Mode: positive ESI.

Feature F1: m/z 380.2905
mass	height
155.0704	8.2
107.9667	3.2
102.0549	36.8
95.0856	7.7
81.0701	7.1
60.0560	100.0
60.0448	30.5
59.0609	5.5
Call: Ranked ion formulas (unconfirmed): C21H38N3O3+ (93% of fragment height). Top candidate: [M+H]+ of C21H37N3O3. If C21H38N3O3+: fragment formulas: 155.0704 C8H11O3+, 102.0549 C4H8NO2+, 95.0856 C7H11+, 81.0701 C6H9+, 60.0448 C2H6NO+, 59.0609 C2H7N2+. Retention time: 6.3 min.

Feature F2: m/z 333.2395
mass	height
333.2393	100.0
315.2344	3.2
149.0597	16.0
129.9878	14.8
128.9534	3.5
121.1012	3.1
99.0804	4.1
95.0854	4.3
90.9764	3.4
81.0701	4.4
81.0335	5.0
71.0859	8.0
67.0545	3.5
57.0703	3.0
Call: Small ions: 121.1012 C9H13+, 99.0804 C6H11O+, 95.0854 C7H11+, 81.0701 C6H9+, 81.0335 C5H5O+, 71.0859 C5H11+, 67.0545 C5H7+, 57.0703 C4H9+. Retention time: 6.3 min.

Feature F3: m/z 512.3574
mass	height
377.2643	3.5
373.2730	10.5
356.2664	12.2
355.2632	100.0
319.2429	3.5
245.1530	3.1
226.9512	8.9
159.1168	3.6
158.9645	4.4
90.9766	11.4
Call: Tentative composition C28H50NO7+. This ion alone may not settle the call. Much of the strong signal is not assigned to this ion. Retention time: 6.3 min.

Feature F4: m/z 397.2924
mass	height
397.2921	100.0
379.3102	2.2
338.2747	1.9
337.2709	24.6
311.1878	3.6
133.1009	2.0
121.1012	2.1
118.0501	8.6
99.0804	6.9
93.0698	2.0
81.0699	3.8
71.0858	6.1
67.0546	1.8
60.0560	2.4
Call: Mass differences fit C2H4O2 to 337.2709. Small ions: 133.1009 C10H13+, 121.1012 C9H13+, 118.0501 C4H8NO3+, 99.0804 C6H11O+, 93.0698 C7H9+, 81.0699 C6H9+, 71.0858 C5H11+, 67.0546 C5H7+. Retention time: 6.3 min.

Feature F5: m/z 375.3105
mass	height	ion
307.2236	70.1
297.2772	35.5
261.2573	40.9	C19H33+
135.1167	75.5	C10H15+
123.1170	28.7	C9H15+
121.1011	81.8	C9H13+
109.1009	55.9	C8H13+
97.1012	33.3	C7H13+
95.0855	94.3	C7H11+
90.9766	68.2
87.0440	40.3	C4H7O2+
83.0856	42.9	C6H11+
81.0700	100.0	C6H9+
67.0545	38.4	C5H7+
Call: Tentative composition C21H43O5+. Confidence 0.57. Retention time: 6.3 min.

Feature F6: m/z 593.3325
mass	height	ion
308.1250	19.2	C14H18N3O5+
305.1843	3.4
302.1569	7.5
301.1538	100.0	C17H21N2O3+
180.1018	53.6	C10H14NO2+
Call: [M+H]+ of C33H44N4O6; best candidate, uncertain: Urobilinogen, CCC1=C(C)C(Cc2[nH]c(Cc3[nH]c(CC4NC(=O)C(C)=C4CC)c(C)c3CCC(=O)O)c(CCC(=O)O)c2C)NC1=O. Likely class: Tetrapyrroles and derivatives. Confidence 0.60. Retention time: 6.4 min.
Ranked candidates for C33H44N4O6 [M+H]+: Urobilinogen, CCC1=C(C)C(Cc2[nH]c(Cc3[nH]c(CC4NC(=O)C(C)=C4CC)c(C)c3CCC(=O)O)c(CCC(=O)O)c2C)NC1=O (0.60); something else (0.40)

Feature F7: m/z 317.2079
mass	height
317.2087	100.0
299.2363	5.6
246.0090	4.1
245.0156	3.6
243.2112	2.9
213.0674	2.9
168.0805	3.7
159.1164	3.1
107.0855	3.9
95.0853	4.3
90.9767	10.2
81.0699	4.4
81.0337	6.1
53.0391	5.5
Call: The ion is C18H30NaO3+. This ion alone may not settle the call. Retention time: 6.4 min.

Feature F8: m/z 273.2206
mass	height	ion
273.2220	12.2	C19H29O+ (precursor)
135.1164	3.9
121.1009	4.5	C9H13+
109.1012	11.5	C8H13+
107.0493	36.3	C7H7O+
95.0857	15.7	C7H11+
90.9766	13.1
90.0550	100.0
83.0857	4.4	C6H11+
81.0699	14.1	C6H9+
81.0336	44.3	C5H5O+
79.0544	7.6	C6H7+
67.0545	4.9	C5H7+
57.0704	6.8	C4H9+
Call: Tentative composition C19H29O+. Confidence 0.86. Retention time: 6.5 min.

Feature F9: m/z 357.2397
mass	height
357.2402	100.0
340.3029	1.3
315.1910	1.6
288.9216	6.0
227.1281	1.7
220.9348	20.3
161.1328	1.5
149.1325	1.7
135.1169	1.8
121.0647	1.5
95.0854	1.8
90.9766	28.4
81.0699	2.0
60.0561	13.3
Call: The ion is C21H34NaO3+. This ion alone may not settle the call. Retention time: 6.5 min.

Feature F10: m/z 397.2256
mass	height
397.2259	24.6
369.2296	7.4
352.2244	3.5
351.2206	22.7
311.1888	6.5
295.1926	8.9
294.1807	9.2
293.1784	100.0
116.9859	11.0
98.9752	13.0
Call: Mass differences fit CH2O2 to 351.2206. Ranked ion formulas (unconfirmed): C19H33N4O3S+ (70% of fragment height). Retention time: 6.6 min.

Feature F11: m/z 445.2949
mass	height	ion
445.2934	9.4	C27H41O5+ (precursor)
315.1808	11.9
271.2057	100.0	C19H27O+
253.1948	26.8	C19H25+
215.7957	6.7
166.0947	9.4
165.0907	9.3	C10H13O2+
161.1321	13.6	C12H17+
133.0863	7.6
121.0652	15.1	C8H9O+
119.0851	7.6	C9H11+
90.9765	12.2
89.0597	33.0
57.0706	6.6	C4H9+
Call: Tentative composition C27H41O5+. Confidence 0.70. Retention time: 6.6 min.
Ranked candidates for C27H40O5 [M+H]+: CC12CCC3C(CC=C4CC(OC(=O)CCCCCCC(=O)O)CCC43C)C1CCC2=O (0.06); CC1C2C(CC3C4CC=C5CC(O)CCC5(C)C4CCC32C)OC12CCC(C(=O)O)CO2 (in silico) (0.04); something else (0.90)

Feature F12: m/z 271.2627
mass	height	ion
137.1328	8.9	C10H17+
123.1169	23.8	C9H15+
121.1014	4.0
109.1012	49.9	C8H13+
97.1011	33.9	C7H13+
95.0855	100.0	C7H11+
90.0550	69.2
83.0856	36.7	C6H11+
81.0700	65.2	C6H9+
71.0859	8.1	C5H11+
69.0702	28.7	C5H9+
67.0546	43.6	C5H7+
57.0703	18.4	C4H9+
55.0547	17.4	C4H7+
Call: Ion C17H35O2+, likely [M+H]+ of C17H34O2; structure open. Confidence 0.80. Retention time: 6.7 min.

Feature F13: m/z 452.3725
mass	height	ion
452.3733	5.8	C27H50NO4+ (precursor)
175.1156	7.1
174.1125	100.0	C8H16NO3+
146.1175	14.2
128.1070	52.3
86.0964	9.4
59.0496	7.8	C3H7O+
Call: The ion is C27H50NO4+. This scan alone may not settle the call. Confidence 0.92. Retention time: 6.7 min.

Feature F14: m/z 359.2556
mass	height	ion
359.2560	100.0	C21H36NaO3+ (precursor)
301.8327	4.2
198.9938	4.2
163.0754	7.3	C10H11O2+
106.0862	4.0
97.9829	3.2
95.0853	5.9	C7H11+
90.9765	7.9
81.0699	6.4	C6H9+
81.0651	3.3
67.0546	4.0	C5H7+
59.0495	6.2	C3H7O+
Call: Tentative composition C21H36NaO3+. This ion alone may not settle the call. Confidence 0.78. Retention time: 6.8 min.

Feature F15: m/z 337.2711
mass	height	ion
337.2709	69.0	C19H38NaO3+ (precursor)
219.2111	22.3	C16H27+
135.1167	27.9	C10H15+
121.1013	42.7	C9H13+
113.0597	100.0	C6H9O2+
109.1013	26.1	C8H13+
107.0855	20.0	C8H11+
95.0855	47.7	C7H11+
95.0491	30.2	C6H7O+
93.0699	24.2	C7H9+
87.0442	19.2	C4H7O2+
85.0285	52.0	C4H5O2+
81.0700	55.8	C6H9+
67.0546	43.8	C5H7+
Call: Ion C19H38NaO3+, likely [M+Na]+ of C19H38O3; structure open. This ion alone may not settle the call. Confidence 0.88. Retention time: 6.9 min.

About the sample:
Sample origin: Homo sapiens
Acquired on: Q Exactive
Method: C18 RP UHPLC positive, Q Exactive
Material: stool
Treatment: stored dry (no buffer)
Study: Neurogerm Core buffer-stored samples.
Keywords: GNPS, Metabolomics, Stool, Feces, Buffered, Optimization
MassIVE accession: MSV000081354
